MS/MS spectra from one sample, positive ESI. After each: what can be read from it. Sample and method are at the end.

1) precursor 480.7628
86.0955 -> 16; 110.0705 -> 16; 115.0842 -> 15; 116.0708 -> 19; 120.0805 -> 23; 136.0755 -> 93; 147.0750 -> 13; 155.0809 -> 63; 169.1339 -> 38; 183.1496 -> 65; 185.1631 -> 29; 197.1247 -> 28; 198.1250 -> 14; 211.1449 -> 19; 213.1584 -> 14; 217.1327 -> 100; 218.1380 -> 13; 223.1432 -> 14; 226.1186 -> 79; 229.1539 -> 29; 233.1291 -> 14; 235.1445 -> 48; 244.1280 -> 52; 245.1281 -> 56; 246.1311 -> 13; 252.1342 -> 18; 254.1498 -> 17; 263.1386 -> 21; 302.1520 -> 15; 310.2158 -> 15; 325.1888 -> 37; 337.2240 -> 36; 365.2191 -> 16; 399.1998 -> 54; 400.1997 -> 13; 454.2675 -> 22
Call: Low-mass fragments fit 169.1339 C9H17N2O+, 147.0750 C5H11N2O3+, 120.0805 C8H10N+, 116.0708 C5H10NO2+, 86.0955 C5H12N+. No formula scored well. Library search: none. RT 290 s.

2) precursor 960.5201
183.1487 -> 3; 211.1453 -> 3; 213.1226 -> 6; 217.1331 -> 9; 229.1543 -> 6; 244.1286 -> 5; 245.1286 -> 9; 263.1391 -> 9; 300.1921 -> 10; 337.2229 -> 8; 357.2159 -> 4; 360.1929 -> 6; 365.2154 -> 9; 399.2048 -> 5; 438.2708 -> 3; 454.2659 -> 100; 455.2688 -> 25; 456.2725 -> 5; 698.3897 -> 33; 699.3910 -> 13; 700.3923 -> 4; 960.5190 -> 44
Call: Ion C49H70N9O11+, likely [M+H]+ of C49H69N9O11; structure open. RT 290 s.
Assigned peaks: 213.1226 C10H17N2O3+; 217.1331 C13H17N2O+; 229.1543 C11H21N2O3+; 263.1391 C14H19N2O3+; 960.5190 precursor

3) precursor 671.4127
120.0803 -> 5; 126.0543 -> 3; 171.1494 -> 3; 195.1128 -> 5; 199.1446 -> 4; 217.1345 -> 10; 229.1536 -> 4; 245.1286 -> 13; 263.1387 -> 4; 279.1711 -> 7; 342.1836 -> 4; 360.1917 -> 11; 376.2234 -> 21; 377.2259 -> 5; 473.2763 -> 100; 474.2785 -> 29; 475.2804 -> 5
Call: Tentatively CC(C)CC(NC(=O)C(Cc1ccccc1)NC(=O)C1CCCN1C(=O)C1CCCN1C(=O)C(NC(=O)C(N)C(C)C)C(C)C)C(=O)O or a related isomer (C35H54N6O7, [M+H]+). RT 292 s.
Assigned peaks: 120.0803 C8H10N+; 195.1128 C10H15N2O2+; 245.1286 C14H17N2O2+; 263.1387 C14H19N2O3+; 342.1836 C24H24NO+; 473.2763 C25H37N4O5+
Structure candidates for C35H54N6O7 [M+H]+, most likely first: CC(C)CC(NC(=O)C(Cc1ccccc1)NC(=O)C1CCCN1C(=O)C1CCCN1C(=O)C(NC(=O)C(N)C(C)C)C(C)C)C(=O)O 0.58; CCC(C)C(NC(=O)C(Cc1ccccc1)NC(=O)C1CCCN1C(=O)C1CCCN1C(=O)C(NC(=O)C(N)C(C)C)C(C)C)C(=O)O (in silico) 0.05; none of these 0.37

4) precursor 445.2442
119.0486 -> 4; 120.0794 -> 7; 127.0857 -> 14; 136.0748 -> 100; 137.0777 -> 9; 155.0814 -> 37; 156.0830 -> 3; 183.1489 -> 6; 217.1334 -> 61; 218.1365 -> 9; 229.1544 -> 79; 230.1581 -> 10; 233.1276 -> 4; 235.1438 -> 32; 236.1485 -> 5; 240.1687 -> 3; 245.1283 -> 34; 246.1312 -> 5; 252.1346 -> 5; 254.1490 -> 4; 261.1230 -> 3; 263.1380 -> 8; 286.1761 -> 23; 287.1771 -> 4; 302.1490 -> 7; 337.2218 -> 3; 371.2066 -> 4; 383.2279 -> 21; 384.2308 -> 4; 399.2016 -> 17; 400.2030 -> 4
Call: Neutral losses: C2H6O to 399.2016. Candidate ion formulas, none certain: C23H33N4O5+ (96% of fragment height). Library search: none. RT 295 s.

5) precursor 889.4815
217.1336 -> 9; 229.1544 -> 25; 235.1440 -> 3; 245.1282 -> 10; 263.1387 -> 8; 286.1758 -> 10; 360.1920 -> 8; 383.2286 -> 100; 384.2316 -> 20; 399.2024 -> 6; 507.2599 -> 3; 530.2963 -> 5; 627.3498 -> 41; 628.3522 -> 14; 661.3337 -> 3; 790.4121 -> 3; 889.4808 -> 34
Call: Tentatively CCC(C)C(NC(=O)C1CCCN1C(=O)CNC(=O)C1CCCN1C(=O)C(Cc1ccccc1)NC(=O)C1CCCN1C(=O)C(Cc1ccc(O)cc1)NC(=O)C(N)C(C)C)C(=O)O or a related isomer (C46H64N8O10, [M+H]+). RT 295 s.
Assigned peaks: 217.1336 C13H17N2O+; 229.1544 C11H21N2O3+; 263.1387 C14H19N2O3+; 889.4808 precursor
Structure candidates for C46H64N8O10 [M+H]+, most likely first: CCC(C)C(NC(=O)C1CCCN1C(=O)CNC(=O)C1CCCN1C(=O)C(Cc1ccccc1)NC(=O)C1CCCN1C(=O)C(Cc1ccc(O)cc1)NC(=O)C(N)C(C)C)C(=O)O 0.38; none of these 0.62

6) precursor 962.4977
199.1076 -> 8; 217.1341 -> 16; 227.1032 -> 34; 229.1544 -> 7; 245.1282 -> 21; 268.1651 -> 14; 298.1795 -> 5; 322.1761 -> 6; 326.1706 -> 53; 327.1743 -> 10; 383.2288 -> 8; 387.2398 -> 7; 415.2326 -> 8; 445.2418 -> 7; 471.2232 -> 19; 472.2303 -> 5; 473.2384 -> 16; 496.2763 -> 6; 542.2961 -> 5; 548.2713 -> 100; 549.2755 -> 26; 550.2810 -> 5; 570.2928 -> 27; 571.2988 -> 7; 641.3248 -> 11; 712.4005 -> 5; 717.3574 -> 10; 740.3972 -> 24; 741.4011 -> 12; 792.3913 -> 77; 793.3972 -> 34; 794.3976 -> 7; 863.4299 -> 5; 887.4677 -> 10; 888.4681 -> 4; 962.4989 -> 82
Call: Ion C48H68N9O12+, likely [M+H]+ of C48H67N9O12; structure open. Likely class: Carboxylic acids and derivatives. RT 300 s.
Assigned peaks: 199.1076 C9H15N2O3+; 217.1341 C13H17N2O+; 229.1544 C11H21N2O3+; 245.1282 C14H17N2O2+; 268.1651 C13H22N3O3+; 863.4299 C43H59N8O11+ (loss of C5H9NO); 887.4677 C46H63N8O10+ (loss of C2H5NO2); 962.4989 precursor
Structure candidates for C48H67N9O12 [M+H]+, most likely first: CC(NC(=O)C(N)C(C)C)C(=O)N1CCCC1C(=O)NC(Cc1ccccc1)C(=O)N1CCCC1C(=O)NC(CCC(=O)O)C(=O)NC(C(=O)NC(Cc1ccccc1)C(=O)NCC(=O)O)C(C)C (in silico) 0.14; none of these 0.86

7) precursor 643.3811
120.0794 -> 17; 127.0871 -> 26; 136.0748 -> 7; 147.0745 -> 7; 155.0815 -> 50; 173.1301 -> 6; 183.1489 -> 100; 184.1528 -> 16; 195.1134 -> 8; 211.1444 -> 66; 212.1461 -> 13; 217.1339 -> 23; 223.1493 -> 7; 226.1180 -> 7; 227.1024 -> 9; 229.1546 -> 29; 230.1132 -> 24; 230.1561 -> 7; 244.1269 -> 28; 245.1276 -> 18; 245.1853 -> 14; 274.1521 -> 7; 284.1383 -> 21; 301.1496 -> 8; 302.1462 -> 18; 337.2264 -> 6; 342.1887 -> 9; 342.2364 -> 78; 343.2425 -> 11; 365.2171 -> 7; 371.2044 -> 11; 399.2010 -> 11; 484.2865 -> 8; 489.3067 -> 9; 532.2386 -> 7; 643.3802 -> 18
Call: Tentatively CCC(C)C(NC(=O)C1CCCN1C(=O)C(Cc1ccccc1)NC(=O)C1CCCN1C(=O)CN)C(=O)NC(CC(C)C)C(=O)O or a related isomer (C33H50N6O7, [M+H]+). RT 301 s.
Assigned peaks: 120.0794 C8H10N+; 127.0871 C6H11N2O+; 136.0748 C8H10NO+; 155.0815 C7H11N2O2+; 173.1301 C13H17+; 183.1489 C10H19N2O+; 195.1134 C10H15N2O2+; 211.1444 C11H19N2O2+; 217.1339 C13H17N2O+; 223.1493 C6H19N6O3+; 226.1180 C10H16N3O3+; 229.1546 C11H21N2O3+; 230.1132 C9H16N3O4+; 244.1269 C10H18N3O4+; 245.1276 C14H17N2O2+; 245.1853 C12H25N2O3+; 284.1383 C16H18N3O2+; 301.1496 C12H21N4O5+; 337.2264 C22H29N2O+; 342.2364 C17H32N3O4+; 365.2171 C18H29N4O4+; 399.2010 C21H27N4O4+; 643.3802 precursor
Structure candidates for C33H50N6O7 [M+H]+, most likely first: CCC(C)C(NC(=O)C(NC(=O)C1CCCN1C(=O)C(Cc1ccccc1)NC(=O)C1CCCN1C(=O)CN)C(C)CC)C(=O)O 0.09; CCC(C)C(NC(=O)C1CCCN1C(=O)C(Cc1ccccc1)NC(=O)C1CCCN1C(=O)CN)C(=O)NC(CC(C)C)C(=O)O 0.03; none of these 0.88

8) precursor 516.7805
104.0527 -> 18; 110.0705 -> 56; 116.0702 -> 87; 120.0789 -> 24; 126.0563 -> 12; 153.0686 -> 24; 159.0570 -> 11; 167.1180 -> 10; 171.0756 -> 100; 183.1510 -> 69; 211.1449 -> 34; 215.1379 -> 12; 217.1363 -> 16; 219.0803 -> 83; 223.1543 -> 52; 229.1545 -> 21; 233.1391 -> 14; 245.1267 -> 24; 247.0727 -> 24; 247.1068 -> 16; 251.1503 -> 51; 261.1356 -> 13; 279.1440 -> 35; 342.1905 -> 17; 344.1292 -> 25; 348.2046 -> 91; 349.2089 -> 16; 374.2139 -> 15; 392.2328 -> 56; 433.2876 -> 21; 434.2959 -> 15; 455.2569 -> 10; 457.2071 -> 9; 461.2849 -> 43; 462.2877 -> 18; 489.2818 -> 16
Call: Low-mass fragments fit 167.1180 C9H15N2O+, 116.0702 C5H10NO2+. No formula scored well. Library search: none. RT 303 s.

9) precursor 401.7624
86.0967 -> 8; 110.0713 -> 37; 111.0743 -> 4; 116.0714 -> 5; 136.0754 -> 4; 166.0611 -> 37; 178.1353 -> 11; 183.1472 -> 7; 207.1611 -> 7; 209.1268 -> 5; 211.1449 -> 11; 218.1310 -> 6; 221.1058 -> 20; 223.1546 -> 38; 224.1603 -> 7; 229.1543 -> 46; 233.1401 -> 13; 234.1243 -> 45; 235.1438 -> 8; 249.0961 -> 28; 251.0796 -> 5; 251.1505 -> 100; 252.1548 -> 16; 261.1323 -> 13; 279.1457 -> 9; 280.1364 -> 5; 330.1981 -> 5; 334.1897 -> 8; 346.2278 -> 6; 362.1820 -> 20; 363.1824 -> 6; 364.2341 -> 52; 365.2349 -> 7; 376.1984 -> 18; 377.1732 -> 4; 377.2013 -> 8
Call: Low-mass fragments fit 116.0714 C5H10NO2+, 86.0967 C5H12N+. No formula scored well. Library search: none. RT 303 s.

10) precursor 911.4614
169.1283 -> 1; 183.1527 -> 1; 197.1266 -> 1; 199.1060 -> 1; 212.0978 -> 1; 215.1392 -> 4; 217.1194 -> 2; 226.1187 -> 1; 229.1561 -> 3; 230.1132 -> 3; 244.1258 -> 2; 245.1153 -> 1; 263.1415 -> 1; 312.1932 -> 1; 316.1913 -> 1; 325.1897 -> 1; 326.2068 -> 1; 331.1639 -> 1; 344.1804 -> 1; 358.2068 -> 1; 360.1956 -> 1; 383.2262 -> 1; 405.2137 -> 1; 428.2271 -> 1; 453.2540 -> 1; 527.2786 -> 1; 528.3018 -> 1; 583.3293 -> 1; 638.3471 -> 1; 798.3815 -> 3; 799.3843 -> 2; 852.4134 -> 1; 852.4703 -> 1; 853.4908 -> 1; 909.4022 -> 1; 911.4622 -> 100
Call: Ion C46H64N8NaO10+, likely [M+Na]+ of C46H64N8O10; structure open. Another ion of the same compound would help confirm this. RT 303 s.
Assigned peaks: 852.4134 C45H59N5NaO10+ (loss of CH5N3); 911.4622 precursor

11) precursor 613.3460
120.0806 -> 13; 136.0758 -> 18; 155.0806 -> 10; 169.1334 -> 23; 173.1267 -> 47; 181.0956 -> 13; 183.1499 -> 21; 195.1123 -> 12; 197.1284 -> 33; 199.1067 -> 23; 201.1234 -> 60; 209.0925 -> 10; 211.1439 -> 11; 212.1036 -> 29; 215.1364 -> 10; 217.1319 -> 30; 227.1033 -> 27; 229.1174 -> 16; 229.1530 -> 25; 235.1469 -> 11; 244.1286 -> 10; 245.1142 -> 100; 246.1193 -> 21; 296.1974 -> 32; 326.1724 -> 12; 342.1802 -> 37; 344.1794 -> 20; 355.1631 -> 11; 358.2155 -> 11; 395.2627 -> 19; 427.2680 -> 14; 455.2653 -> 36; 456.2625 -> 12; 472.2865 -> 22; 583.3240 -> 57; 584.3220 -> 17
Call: Best ion formula, uncertain: C29H49N4O10+. RT 306 s.
Assigned peaks: 120.0806 C8H10N+; 136.0758 C8H10NO+; 155.0806 C7H11N2O2+; 169.1334 C9H17N2O+; 173.1267 C8H17N2O2+; 181.0956 C9H13N2O2+; 183.1499 C10H19N2O+; 195.1123 C10H15N2O2+; 197.1284 C10H17N2O2+; 199.1067 C9H15N2O3+; 201.1234 C9H17N2O3+; 209.0925 C10H13N2O3+; 211.1439 C11H19N2O2+; 215.1364 C10H19N2O3+; 217.1319 C13H17N2O+; 227.1033 C10H15N2O4+; 229.1174 C10H17N2O4+; 229.1530 C11H21N2O3+; 235.1469 C18H19+; 244.1286 C10H18N3O4+; 326.1724 C20H24NO3+; 344.1794 C15H26N3O6+; 358.2155 C13H32N3O8+; 427.2680 C23H39O7+

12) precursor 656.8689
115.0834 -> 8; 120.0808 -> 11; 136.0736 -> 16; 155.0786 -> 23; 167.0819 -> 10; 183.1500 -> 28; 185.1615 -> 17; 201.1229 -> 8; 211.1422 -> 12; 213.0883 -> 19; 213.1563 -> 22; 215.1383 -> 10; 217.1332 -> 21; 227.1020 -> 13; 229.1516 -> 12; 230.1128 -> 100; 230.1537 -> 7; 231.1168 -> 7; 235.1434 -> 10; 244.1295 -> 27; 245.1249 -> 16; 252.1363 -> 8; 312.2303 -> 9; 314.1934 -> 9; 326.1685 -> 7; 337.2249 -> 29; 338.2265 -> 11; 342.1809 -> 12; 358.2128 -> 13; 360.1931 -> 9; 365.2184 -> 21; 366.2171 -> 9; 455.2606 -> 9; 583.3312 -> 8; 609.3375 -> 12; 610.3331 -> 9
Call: Low-mass fragments fit 120.0808 C8H10N+. No formula scored well. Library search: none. RT 307 s.

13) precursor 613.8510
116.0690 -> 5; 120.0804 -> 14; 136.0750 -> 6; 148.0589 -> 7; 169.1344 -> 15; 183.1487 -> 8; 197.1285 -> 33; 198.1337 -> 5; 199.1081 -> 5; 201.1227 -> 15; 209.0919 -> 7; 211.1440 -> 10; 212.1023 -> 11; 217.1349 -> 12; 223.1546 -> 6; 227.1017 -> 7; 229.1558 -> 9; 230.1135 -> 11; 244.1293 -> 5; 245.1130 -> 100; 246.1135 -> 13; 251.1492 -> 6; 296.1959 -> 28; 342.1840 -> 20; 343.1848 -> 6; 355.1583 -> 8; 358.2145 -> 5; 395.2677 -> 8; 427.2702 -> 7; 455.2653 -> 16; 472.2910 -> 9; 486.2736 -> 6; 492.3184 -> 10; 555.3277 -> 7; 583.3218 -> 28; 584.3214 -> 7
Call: Low-mass fragments fit 120.0804 C8H10N+, 116.0690 C5H10NO2+. No formula scored well. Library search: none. RT 310 s.

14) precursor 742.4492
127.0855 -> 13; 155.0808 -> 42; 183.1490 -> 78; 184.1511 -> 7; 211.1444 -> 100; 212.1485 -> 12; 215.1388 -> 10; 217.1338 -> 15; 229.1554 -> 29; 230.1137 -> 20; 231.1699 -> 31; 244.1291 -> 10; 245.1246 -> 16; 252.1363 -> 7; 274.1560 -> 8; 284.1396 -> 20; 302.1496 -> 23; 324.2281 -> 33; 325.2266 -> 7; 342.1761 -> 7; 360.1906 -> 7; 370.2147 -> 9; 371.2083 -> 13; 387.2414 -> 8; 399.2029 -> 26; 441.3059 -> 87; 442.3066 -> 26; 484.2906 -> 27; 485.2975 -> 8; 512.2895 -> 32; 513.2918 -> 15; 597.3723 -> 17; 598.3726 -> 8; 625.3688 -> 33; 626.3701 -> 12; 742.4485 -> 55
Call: Tentatively CCC(C)C(NC(=O)C(NC(=O)C1CCCN1C(=O)C(Cc1ccccc1)NC(=O)C1CCCN1C(=O)CN)C(C)CC)C(=O)NC(C(=O)O)C(C)C or a related isomer (C38H59N7O8, [M+H]+). RT 313 s.
Assigned peaks: 127.0855 C6H11N2O+; 155.0808 C7H11N2O2+; 183.1490 C10H19N2O+; 211.1444 C11H19N2O2+; 215.1388 C10H19N2O3+; 217.1338 C13H17N2O+; 229.1554 C11H21N2O3+; 231.1699 C11H23N2O3+; 252.1363 C17H18NO+; 302.1496 C16H20N3O3+; 325.2266 C21H29N2O+; 342.1761 C14H24N5O5+; 742.4485 precursor
Structure candidates for C38H59N7O8 [M+H]+, most likely first: CCC(C)C(NC(=O)C(NC(=O)C1CCCN1C(=O)C(Cc1ccccc1)NC(=O)C1CCCN1C(=O)CN)C(C)CC)C(=O)NC(C(=O)O)C(C)C 0.42; CCC(C)C(NC(=O)C1CCCN1C(=O)C(Cc1ccccc1)NC(=O)C1CCCN1C(=O)CN)C(=O)NC(CC(C)C)C(=O)NC(C(=O)O)C(C)C 0.12; none of these 0.46

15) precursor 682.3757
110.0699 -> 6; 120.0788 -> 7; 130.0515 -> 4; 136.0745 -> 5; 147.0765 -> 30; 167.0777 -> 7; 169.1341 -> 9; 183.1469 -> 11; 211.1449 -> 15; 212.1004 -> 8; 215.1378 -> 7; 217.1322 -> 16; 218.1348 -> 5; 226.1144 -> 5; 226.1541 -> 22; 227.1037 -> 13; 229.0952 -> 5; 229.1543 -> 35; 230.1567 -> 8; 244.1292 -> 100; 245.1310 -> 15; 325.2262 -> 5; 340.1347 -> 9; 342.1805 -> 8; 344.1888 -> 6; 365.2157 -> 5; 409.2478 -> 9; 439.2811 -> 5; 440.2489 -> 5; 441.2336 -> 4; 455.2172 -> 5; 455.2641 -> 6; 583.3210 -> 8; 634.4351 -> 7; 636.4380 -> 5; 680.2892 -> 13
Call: Best ion formula, uncertain: C31H52N7O10+. RT 313 s.
Assigned peaks: 110.0699 C5H8N3+; 120.0788 C8H10N+; 136.0745 C8H10NO+; 147.0765 C5H11N2O3+; 169.1341 C9H17N2O+; 215.1378 C10H19N2O3+; 217.1322 C13H17N2O+; 226.1144 C5H16N5O5+; 226.1541 C11H20N3O2+; 229.0952 C13H13N2O2+; 229.1543 C11H21N2O3+; 325.2262 C21H29N2O+

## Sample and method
Organism: Staphylococcus aureus
Instrument: impact
Study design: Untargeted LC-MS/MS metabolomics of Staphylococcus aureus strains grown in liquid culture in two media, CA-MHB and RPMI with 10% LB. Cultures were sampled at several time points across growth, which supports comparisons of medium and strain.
Sample: method: positive polarity, MS2; medium: CA-MHB; strain: LAC; time: 1.0 h
Study: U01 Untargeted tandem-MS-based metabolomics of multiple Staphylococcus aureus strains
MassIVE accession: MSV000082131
